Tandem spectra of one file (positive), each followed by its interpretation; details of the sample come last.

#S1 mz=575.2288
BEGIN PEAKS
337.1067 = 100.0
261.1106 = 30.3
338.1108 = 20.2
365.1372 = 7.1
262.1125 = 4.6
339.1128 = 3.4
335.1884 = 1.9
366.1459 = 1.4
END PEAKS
Ion formula probably C31H36NaO9+. Observed at 4.4 min.

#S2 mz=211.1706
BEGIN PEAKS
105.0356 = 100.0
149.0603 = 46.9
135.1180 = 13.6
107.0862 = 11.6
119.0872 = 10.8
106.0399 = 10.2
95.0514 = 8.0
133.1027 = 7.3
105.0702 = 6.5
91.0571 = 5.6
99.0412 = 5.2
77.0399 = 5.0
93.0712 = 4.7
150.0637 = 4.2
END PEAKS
Composition C13H23O2+; not identified further. A better scan would help confirm this. Some main peaks are unassigned, so the spectrum may be mixed. Observed at 4.4 min.

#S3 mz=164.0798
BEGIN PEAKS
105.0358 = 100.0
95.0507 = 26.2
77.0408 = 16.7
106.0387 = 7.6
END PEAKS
Ion formula probably C10H11O2+. The selected precursor is its M+1 isotope peak. Observed at 4.5 min.

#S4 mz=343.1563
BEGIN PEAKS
105.0350 = 100.0 C7H5O+
163.0756 = 81.4 C10H11O2+ (loss of C10H12O3)
164.0799 = 10.0
149.0614 = 5.3 C9H9O2+ (loss of C11H14O3)
106.0406 = 5.1
271.1276 = 4.4
END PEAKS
[M+H]+ of C20H22O5; best candidate, uncertain: Di(propylene glycol) dibenzoate, CC(COCC(C)OC(=O)c1ccccc1)OC(=O)c1ccccc1. Likely class: Benzene and substituted derivatives. Observed at 4.8 min.
Ranked candidates for C20H22O5 [M+H]+: 0.60 Di(propylene glycol) dibenzoate, CC(COCC(C)OC(=O)c1ccccc1)OC(=O)c1ccccc1; 0.11 2-(2-benzoyloxypropoxy)propyl benzoate, CC(COC(=O)c1ccccc1)OCC(C)OC(=O)c1ccccc1; 0.10 3-(3-benzoyloxypropoxy)propyl benzoate, O=C(OCCCOCCCOC(=O)c1ccccc1)c1ccccc1; 0.09 2-(1-benzoyloxypropan-2-yloxy)propyl benzoate, CC(COC(=O)c1ccccc1)OC(C)COC(=O)c1ccccc1; 0.10 other

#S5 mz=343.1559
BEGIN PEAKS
163.0767 = 100.0 C10H11O2+ (loss of C10H12O3)
105.0344 = 99.3 C7H5O+
164.0783 = 13.5
106.0397 = 10.1
157.1002 = 7.8 C12H13+ (loss of C8H10O5)
215.0244 = 7.8
121.1031 = 5.2 C9H13+
END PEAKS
[M+H]+ of C20H22O5; best candidate, uncertain: Di(propylene glycol) dibenzoate, CC(COCC(C)OC(=O)c1ccccc1)OC(=O)c1ccccc1. Likely class: Benzene and substituted derivatives. Observed at 4.1 min.
Ranked candidates for C20H22O5 [M+H]+: 0.60 Di(propylene glycol) dibenzoate, CC(COCC(C)OC(=O)c1ccccc1)OC(=O)c1ccccc1; 0.11 2-(2-benzoyloxypropoxy)propyl benzoate, CC(COC(=O)c1ccccc1)OCC(C)OC(=O)c1ccccc1; 0.10 3-(3-benzoyloxypropoxy)propyl benzoate, O=C(OCCCOCCCOC(=O)c1ccccc1)c1ccccc1; 0.09 2-(1-benzoyloxypropan-2-yloxy)propyl benzoate, CC(COC(=O)c1ccccc1)OC(C)COC(=O)c1ccccc1; 0.10 other

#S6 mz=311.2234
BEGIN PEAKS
149.0608 = 100.0 C9H9O2+ (loss of C9H22O2)
105.0347 = 46.5 C7H5O+
133.1039 = 11.8
107.0873 = 10.9 C8H11+
215.0267 = 10.2
293.2135 = 8.2 C18H29O3+ (loss of H2O)
235.0859 = 7.9
119.0872 = 6.6 C9H11+ (loss of C9H20O4)
309.2024 = 6.0
209.0663 = 5.8
139.1135 = 4.9 C9H15O+ (loss of C9H16O3)
197.0192 = 4.4
147.1160 = 4.4 C11H15+ (loss of C7H16O4)
169.1053 = 4.1
END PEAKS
Composition C18H31O4+; not identified further. A better scan would help confirm this. Observed at 4.9 min.

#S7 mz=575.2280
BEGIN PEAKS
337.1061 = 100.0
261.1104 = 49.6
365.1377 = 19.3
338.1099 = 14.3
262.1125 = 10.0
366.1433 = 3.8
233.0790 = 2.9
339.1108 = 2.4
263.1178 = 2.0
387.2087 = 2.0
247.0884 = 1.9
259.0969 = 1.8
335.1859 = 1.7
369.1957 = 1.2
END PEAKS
Ion formula probably C31H36NaO9+. Observed at 5.0 min.

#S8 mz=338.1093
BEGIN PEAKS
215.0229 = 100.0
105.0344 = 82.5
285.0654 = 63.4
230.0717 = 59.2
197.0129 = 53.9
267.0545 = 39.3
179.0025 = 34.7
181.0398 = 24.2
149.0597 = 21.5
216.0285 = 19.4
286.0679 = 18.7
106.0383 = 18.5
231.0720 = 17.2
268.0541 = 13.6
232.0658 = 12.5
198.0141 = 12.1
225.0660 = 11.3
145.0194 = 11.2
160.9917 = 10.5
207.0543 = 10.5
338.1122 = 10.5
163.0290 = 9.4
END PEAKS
Ion formula probably C18H18NaO5+. The selected precursor is its M+1 isotope peak. Observed at 3.8 min.

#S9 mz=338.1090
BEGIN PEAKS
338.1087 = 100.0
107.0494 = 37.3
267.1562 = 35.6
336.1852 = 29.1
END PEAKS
Ion formula probably C18H18NaO5+. The selected precursor is its M+1 isotope peak. Observed at 3.7 min.

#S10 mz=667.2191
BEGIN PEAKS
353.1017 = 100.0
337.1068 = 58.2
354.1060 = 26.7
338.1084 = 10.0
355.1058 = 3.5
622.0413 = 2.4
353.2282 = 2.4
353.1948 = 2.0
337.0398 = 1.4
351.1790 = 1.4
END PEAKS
Candidate ion formulas, none certain: C31H39O16+ 0.26; C38H35O11+ 0.19. Observed at 5.2 min.

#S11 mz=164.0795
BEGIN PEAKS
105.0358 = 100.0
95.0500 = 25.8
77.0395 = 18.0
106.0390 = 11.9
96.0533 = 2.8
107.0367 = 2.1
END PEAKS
Composition C10H11O2+; not identified further. The selected precursor is its M+1 isotope peak. Observed at 4.4 min.

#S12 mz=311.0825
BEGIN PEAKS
156.0777 = 100.0 C6H10N3O2+ (piece *Nc1cc(OC)nc(OC)n1)
156.0127 = 37.4 C6H6NO2S+ (piece *S(=O)(=O)c1ccc(N)cc1)
108.0451 = 33.7 C6H6NO+
92.0507 = 18.8 C6H6N+ (piece *c1ccc(N)cc1)
311.0824 = 16.0 precursor
149.0604 = 15.4 C9H9O2+ (loss of C3H6N4O2S)
154.0619 = 12.9 C6H8N3O2+ (piece *Nc1cc(OC)nc(OC)n1)
245.1048 = 10.7 C12H13N4O2+ (loss of H2O2S)
218.0236 = 7.9 C6H8N3O4S+ (piece *S(=O)(=O)Nc1cc(OC)nc(OC)n1)
173.0594 = 7.7
155.0700 = 7.3 C8H11O3+ (loss of C4H4N4OS)
105.0336 = 6.5 C7H5O+
157.0790 = 6.2
230.0808 = 5.6
127.0506 = 5.1 C5H7N2O2+ (loss of C7H8N2O2S)
141.0541 = 4.8 C7H9O3+ (loss of C5H6N4OS)
110.0605 = 4.5 C6H8NO+
125.0593 = 3.8
109.0491 = 3.0
120.0560 = 2.4
93.0559 = 2.0
157.0154 = 2.0
END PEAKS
Likely Sulfadimethoxine, COc1cc(NS(=O)(=O)c2ccc(N)cc2)nc(OC)n1 (C12H14N4O4S, [M+H]+). Likely class: Benzene and substituted derivatives. Observed at 3.9 min.
Ranked candidates for C12H14N4O4S [M+H]+: 0.78 Sulfadimethoxine, COc1cc(NS(=O)(=O)c2ccc(N)cc2)nc(OC)n1; 0.09 sulphamoprine, COc1cc(OC)nc(NS(=O)(=O)c2ccc(N)cc2)n1; 0.05 Sulfadoxine, COc1ncnc(NS(=O)(=O)c2ccc(N)cc2)c1OC; 0.08 other

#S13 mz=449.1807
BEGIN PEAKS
449.1803 = 100.0 precursor
333.0959 = 24.6 C15H18NaO7+ (loss of C6H12O2)
447.2374 = 6.6
215.0238 = 5.4
334.1008 = 5.2
149.0614 = 3.4 C9H9O2+
247.0897 = 3.3
139.0526 = 3.2
447.1934 = 3.0
351.2056 = 2.9
END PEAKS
Ion formula probably C21H30NaO9+. Observed at 5.1 min.

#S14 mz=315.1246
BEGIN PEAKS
149.0603 = 100.0 C9H9O2+ (loss of C9H10O3)
105.0344 = 29.5 C7H5O+
150.0631 = 10.6
209.0604 = 3.0
197.0119 = 2.1
215.0246 = 2.0
106.0387 = 1.2
END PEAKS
[M+H]+ of C18H18O5; probably Diethylene glycol dibenzoate, O=C(OCCOCCOC(=O)c1ccccc1)c1ccccc1 or a near isomer. Observed at 4.6 min.
Ranked candidates for C18H18O5 [M+H]+: 0.48 Diethylene glycol dibenzoate, O=C(OCCOCCOC(=O)c1ccccc1)c1ccccc1; 0.52 other

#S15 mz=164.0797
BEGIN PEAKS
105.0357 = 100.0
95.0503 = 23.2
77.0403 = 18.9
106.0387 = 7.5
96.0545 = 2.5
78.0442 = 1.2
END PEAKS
Ion formula probably C10H11O2+. The selected precursor is its M+1 isotope peak. Observed at 4.5 min.

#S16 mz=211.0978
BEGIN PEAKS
105.0343 = 100.0 C7H5O+ benzoyl
149.0609 = 69.2 C9H9O2+ (piece *CCOC(=O)c1ccccc1)
95.0502 = 13.4 C6H7O+ (loss of C5H8O3)
106.0366 = 7.8
150.0619 = 5.9
77.0406 = 5.5 C6H5+ phenyl
115.0090 = 3.5
END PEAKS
Likely 2-(2-Hydroxyethoxy)ethyl benzoate, O=C(OCCOCCO)c1ccccc1 (C11H14O4, [M+H]+). Likely class: Benzene and substituted derivatives. Observed at 4.2 min.
Ranked candidates for C11H14O4 [M+H]+: 0.75 2-(2-Hydroxyethoxy)ethyl benzoate, O=C(OCCOCCO)c1ccccc1; 0.25 other

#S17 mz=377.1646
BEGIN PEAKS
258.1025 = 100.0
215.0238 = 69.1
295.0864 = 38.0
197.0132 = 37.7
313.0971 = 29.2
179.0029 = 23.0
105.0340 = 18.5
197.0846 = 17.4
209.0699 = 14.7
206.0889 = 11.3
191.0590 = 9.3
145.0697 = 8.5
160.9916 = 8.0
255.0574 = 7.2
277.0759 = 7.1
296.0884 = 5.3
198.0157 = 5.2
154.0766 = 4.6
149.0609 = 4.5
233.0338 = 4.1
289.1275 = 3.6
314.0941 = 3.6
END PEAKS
Candidate ion formulas, none certain: C18H25N4O3S+ 0.13. Observed at 4.6 min.

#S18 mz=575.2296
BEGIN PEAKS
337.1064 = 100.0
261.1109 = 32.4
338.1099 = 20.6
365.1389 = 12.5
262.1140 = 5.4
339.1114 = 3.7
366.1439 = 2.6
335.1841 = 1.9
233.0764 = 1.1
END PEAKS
Ion formula probably C31H36NaO9+. Observed at 4.5 min.

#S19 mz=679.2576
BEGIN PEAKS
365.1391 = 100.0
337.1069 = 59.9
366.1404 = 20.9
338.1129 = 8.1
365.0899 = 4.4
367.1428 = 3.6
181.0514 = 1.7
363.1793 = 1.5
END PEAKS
Candidate ion formulas, none certain: C33H43O15+ 0.33; C31H44NaO15+ 0.11. Observed at 4.1 min.

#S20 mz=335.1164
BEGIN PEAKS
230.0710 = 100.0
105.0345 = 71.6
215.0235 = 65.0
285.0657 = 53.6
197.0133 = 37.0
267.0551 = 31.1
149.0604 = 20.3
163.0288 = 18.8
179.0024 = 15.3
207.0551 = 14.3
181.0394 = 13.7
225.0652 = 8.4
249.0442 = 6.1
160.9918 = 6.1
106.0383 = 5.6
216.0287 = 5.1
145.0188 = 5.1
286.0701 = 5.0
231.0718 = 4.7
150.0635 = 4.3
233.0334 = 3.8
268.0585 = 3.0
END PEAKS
Reads as metal adduct ion. Observed at 3.7 min.

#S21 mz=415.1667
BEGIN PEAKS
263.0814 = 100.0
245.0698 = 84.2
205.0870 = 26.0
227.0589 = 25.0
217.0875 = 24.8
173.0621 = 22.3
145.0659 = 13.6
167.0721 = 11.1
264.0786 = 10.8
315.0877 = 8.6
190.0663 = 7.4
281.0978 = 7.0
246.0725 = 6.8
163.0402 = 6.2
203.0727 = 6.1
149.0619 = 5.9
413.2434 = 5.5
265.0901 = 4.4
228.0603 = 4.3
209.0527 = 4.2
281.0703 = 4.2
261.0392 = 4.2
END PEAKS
Reads as metal adduct ion. Observed at 3.6 min.

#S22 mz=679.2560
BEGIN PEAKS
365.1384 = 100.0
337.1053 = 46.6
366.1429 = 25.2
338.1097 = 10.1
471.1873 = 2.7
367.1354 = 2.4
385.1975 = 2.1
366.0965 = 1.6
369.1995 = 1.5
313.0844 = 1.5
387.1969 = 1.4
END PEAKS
Candidate ion formulas, none certain: C33H43O15+ 0.22. Observed at 4.9 min.

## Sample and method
Organism or sample type: Homo sapiens
Mass spectrometer: maXis
Preparation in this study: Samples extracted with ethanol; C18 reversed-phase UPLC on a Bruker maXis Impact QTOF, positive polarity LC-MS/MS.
Clinical group: healthy late preterm infant
Method: C18 RP-UPLC maXis Impact positive mode
Material: skin swab
